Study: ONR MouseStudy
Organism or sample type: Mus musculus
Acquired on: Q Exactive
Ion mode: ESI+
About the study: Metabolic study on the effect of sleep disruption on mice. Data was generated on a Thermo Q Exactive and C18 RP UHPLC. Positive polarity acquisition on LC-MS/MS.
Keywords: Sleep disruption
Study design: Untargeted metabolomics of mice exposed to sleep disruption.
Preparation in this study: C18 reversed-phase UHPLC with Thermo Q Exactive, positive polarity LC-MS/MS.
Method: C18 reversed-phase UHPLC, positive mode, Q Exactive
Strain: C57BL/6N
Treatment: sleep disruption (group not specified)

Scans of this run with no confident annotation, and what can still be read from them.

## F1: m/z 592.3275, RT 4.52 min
- mz 55.0547 intens 7 <C4H7+>
- mz 67.0545 intens 11 <C5H7+>
- mz 69.0701 intens 6 <C5H9+>
- mz 79.0544 intens 6 <C6H7+>
- mz 81.0700 intens 8 <C6H9+>
- mz 83.0856 intens 23 <C6H11+>
- mz 93.0700 intens 8 <C7H9+>
- mz 95.0854 intens 6 <C7H11+>
- mz 97.1012 intens 25 <C7H13+>
- mz 107.0855 intens 10 <C8H11+>
- mz 109.1013 intens 11 <C8H13+>
- mz 111.0805 intens 12 <C7H11O+>
- mz 125.0961 intens 40 <C8H13O+>
- mz 139.0751 intens 7 <C8H11O2+>
- mz 143.0702 intens 8 <C7H11O3+>
- mz 153.0908 intens 8 <C9H13O2+>
- mz 157.0859 intens 9 <C8H13O3+>
- mz 171.1017 intens 11 <C9H15O3+>
- mz 175.0965 intens 17 <C8H15O4+>
- mz 189.1120 intens 37 <C9H17O4+>
- mz 199.0964 intens 8 <C10H15O4+>
- mz 213.1120 intens 38 <C11H17O4+>
- mz 227.1278 intens 100 <C12H19O4+>
- mz 228.1312 intens 13
- mz 229.1438 intens 7 <C12H21O4+>
- mz 245.1379 intens 23 <C12H21O5+>
- mz 277.2155 intens 6 <C18H29O2+>
- mz 369.1902 intens 9 <C19H29O7+>
- mz 383.2064 intens 11 <C20H31O7+>
- mz 387.2011 intens 19 <C19H31O8+>
- mz 399.2376 intens 16 <C21H35O7+>
- mz 401.2168 intens 15 <C20H33O8+>
- mz 415.2326 intens 7 <C21H35O8+>
- mz 439.2687 intens 13 <C24H39O7+>
- mz 539.2850 intens 6 <C28H43O10+ (loss of 2 H2O + NH3)>
- mz 557.2952 intens 7 <C28H45O11+ (loss of H2O + NH3)>
Best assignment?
Best ion formula, uncertain: C28H50NO12+.

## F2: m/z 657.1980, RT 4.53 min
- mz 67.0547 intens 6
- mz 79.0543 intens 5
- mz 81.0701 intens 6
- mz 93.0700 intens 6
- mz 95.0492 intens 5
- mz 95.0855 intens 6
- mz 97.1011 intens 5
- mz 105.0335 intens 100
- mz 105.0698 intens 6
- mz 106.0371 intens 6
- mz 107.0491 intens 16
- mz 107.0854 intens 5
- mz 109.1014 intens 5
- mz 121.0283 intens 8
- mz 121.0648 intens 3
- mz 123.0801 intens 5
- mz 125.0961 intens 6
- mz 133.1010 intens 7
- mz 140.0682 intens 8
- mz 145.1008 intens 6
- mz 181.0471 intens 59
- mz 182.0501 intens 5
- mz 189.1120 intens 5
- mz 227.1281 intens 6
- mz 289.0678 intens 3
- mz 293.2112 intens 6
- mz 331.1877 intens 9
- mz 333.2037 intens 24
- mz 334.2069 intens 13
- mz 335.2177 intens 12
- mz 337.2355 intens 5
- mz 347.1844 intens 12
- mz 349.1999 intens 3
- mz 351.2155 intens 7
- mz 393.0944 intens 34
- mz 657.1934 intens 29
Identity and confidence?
Fragments with one fitting formula: 145.1008 C11H13+, 133.1010 C10H13+, 109.1014 C8H13+, 107.0854 C8H11+, 105.0698 C8H9+, 97.1011 C7H13+, 95.0855 C7H11+, 93.0700 C7H9+, 81.0701 C6H9+, 79.0543 C6H7+, 67.0547 C5H7+.

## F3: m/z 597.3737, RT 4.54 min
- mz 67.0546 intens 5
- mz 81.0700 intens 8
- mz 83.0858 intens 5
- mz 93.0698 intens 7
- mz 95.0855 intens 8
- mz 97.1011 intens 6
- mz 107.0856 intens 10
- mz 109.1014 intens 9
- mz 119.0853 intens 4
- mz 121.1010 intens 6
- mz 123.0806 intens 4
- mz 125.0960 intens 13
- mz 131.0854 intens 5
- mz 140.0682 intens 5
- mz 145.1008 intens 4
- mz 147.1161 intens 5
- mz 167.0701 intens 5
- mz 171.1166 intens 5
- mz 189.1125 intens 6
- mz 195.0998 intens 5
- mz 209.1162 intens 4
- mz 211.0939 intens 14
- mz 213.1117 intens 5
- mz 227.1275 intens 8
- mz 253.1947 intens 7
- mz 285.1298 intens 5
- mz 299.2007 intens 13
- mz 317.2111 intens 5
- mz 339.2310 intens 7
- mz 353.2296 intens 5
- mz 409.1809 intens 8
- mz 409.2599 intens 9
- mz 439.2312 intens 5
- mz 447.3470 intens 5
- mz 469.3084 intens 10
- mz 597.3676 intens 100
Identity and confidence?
Fragments with one fitting formula: 171.1166 C13H15+, 147.1161 C11H15+, 145.1008 C11H13+, 131.0854 C10H11+, 121.1010 C9H13+, 119.0853 C9H11+, 109.1014 C8H13+, 107.0856 C8H11+, 97.1011 C7H13+, 95.0855 C7H11+, 93.0698 C7H9+, 83.0858 C6H11+, 81.0700 C6H9+, 67.0546 C5H7+. Ranked ion formulas (unconfirmed): C34H54NaO7+, score 0.10.
